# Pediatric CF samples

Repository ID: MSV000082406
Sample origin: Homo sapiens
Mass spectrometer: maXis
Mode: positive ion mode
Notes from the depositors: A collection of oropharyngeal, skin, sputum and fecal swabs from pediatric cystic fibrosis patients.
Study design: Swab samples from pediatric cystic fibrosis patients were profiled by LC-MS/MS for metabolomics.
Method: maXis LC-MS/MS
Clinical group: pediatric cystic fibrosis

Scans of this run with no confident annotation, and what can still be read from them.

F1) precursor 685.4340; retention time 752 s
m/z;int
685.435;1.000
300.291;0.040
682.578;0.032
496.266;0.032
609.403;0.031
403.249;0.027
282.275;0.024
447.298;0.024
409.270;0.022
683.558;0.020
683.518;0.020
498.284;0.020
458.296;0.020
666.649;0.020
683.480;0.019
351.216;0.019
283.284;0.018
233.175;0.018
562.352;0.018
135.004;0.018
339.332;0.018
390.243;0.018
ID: Best ion formula, uncertain: C42H63NaO4P+. This ion alone may not settle the call.

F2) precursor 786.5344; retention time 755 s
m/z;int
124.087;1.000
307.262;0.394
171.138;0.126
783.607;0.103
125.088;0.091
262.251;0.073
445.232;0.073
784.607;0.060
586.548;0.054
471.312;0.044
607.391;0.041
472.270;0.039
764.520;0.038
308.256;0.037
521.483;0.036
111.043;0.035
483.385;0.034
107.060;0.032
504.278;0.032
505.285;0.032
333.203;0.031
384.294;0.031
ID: Fragments with one fitting formula: 171.138 C10H19O2+, 124.087 C6H10N3+. Formula: undetermined. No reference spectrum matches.

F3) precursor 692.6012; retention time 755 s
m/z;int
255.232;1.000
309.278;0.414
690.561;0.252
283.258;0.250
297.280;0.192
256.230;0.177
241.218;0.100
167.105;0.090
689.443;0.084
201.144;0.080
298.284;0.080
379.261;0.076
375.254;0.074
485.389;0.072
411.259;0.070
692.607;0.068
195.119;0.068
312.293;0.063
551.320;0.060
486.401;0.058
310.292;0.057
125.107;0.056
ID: Fragments with one fitting formula: 125.107 C7H13N2+. Formula: undetermined. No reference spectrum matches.

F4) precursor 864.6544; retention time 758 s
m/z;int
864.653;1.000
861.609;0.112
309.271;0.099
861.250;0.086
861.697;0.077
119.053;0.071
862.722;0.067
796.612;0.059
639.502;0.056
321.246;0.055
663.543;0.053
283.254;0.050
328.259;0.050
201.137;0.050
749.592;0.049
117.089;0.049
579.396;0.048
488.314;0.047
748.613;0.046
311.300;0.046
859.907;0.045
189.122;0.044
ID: Best ion formula, uncertain: C48H91NNaO10+. This ion alone may not settle the call.

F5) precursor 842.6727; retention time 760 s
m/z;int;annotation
680.620;1.000;C42H82NO5+ (C6H10O5 lost)
226.954;0.498;
681.616;0.401;C46H81O3+ (C2H11NO7 lost)
840.655;0.261;
839.643;0.235;
662.605;0.200;C42H80NO4+ (C6H12O6 lost)
682.629;0.198;
158.962;0.174;
115.076;0.168;C6H11O2+
838.692;0.147;
99.079;0.119;C6H11O+
838.633;0.107;
176.137;0.102;
283.262;0.081;C18H35O2+
839.743;0.078;
351.229;0.076;
639.490;0.076;
179.113;0.071;
149.133;0.067;C11H17+
555.367;0.065;
213.160;0.064;
180.110;0.063;
ID: Best ion formula, uncertain: C48H92NO10+. This scan alone may not settle the call.

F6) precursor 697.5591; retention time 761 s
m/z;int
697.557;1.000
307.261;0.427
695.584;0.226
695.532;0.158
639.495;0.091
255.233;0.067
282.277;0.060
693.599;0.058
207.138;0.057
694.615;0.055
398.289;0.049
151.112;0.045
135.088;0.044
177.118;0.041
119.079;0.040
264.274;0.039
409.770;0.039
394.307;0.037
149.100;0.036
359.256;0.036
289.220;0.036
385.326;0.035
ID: Fragments with one fitting formula: 151.112 C10H15O+. Formula: undetermined. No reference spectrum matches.

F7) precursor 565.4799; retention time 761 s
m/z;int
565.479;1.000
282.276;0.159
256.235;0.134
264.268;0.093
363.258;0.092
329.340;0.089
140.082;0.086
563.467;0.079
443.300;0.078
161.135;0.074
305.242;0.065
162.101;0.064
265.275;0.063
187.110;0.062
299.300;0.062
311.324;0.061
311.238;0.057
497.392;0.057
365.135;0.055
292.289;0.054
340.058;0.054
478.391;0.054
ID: Best ion formula, uncertain: C33H66NaO5+. This ion alone may not settle the call.

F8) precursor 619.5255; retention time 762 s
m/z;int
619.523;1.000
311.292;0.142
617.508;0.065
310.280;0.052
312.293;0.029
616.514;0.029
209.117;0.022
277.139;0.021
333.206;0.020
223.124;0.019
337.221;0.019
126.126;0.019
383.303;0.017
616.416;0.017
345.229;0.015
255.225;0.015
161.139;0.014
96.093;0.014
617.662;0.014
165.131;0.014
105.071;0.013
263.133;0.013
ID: Fragments with one fitting formula: 161.139 C6H17N4O+. Formula: undetermined. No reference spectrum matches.

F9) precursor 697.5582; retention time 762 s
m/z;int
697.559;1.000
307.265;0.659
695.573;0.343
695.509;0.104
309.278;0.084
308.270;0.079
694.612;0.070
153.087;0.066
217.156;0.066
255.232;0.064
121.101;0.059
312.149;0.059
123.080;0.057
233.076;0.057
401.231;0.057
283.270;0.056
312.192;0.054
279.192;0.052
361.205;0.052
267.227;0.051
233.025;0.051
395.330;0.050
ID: Fragments with one fitting formula: 123.080 C8H11O+, 121.101 C9H13+. Formula: undetermined. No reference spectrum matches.

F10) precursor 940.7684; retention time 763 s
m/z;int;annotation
283.262;1.000;C18H35O2+
940.768;0.487;precursor
284.264;0.178;
395.375;0.088;
938.693;0.076;
275.188;0.075;
96.050;0.073;
226.954;0.072;
111.116;0.070;
133.085;0.067;
443.380;0.067;
337.106;0.065;
373.239;0.065;
237.111;0.061;C13H17O4+
936.751;0.056;
720.578;0.054;
727.300;0.054;
221.137;0.054;
937.686;0.054;
923.725;0.053;
337.174;0.053;
572.417;0.053;
ID: Likely the lipid PA 52:3 (C55H103O8P, [M+NH4]+).

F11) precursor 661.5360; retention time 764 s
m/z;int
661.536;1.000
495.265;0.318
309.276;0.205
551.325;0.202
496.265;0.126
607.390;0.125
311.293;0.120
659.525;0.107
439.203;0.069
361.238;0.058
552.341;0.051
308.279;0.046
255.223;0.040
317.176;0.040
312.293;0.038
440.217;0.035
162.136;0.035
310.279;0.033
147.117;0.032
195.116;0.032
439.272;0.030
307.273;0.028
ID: Fragments with one fitting formula: 147.117 C11H15+. Formula: undetermined. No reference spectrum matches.

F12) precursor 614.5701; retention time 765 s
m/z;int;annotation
309.277;1.000;C20H37O2+
311.294;0.203;C20H39O2+
310.282;0.088;
261.143;0.049;
611.504;0.041;
285.257;0.038;
243.185;0.038;
303.189;0.038;
283.260;0.034;
135.119;0.032;
147.120;0.030;
329.203;0.028;
178.126;0.028;
133.084;0.027;
205.118;0.027;
308.271;0.025;
289.171;0.025;
271.255;0.025;
551.305;0.025;
302.179;0.024;
301.181;0.024;
233.069;0.023;
ID: C37H76NO5+; most likely C37H72O5 as [M+NH4]+. No structure assigned.

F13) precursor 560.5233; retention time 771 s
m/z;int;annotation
255.231;1.000;C16H31O2+
560.529;0.135;precursor
256.232;0.104;
337.095;0.079;
255.278;0.053;
92.055;0.051;
164.960;0.045;
195.130;0.044;
119.088;0.043;
421.195;0.041;
558.360;0.041;
274.179;0.039;
543.481;0.035;
ID: C33H70NO5+; most likely C33H66O5 as [M+NH4]+. No structure assigned. This scan alone may not settle the call.

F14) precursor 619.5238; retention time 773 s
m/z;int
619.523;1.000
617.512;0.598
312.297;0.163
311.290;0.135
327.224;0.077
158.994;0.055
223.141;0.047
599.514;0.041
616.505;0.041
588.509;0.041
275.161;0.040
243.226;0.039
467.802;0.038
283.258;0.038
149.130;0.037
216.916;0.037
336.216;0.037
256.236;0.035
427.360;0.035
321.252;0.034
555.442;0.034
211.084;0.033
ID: Best ion formula, uncertain: C37H72NaO5+. This ion alone may not settle the call.

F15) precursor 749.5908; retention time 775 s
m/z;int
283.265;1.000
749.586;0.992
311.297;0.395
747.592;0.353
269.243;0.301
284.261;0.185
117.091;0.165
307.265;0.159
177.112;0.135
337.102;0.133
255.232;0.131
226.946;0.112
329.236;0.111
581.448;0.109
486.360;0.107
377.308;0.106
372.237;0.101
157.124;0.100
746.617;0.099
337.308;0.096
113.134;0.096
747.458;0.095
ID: Fragments with one fitting formula: 117.091 C6H13O2+. Formula: undetermined. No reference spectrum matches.
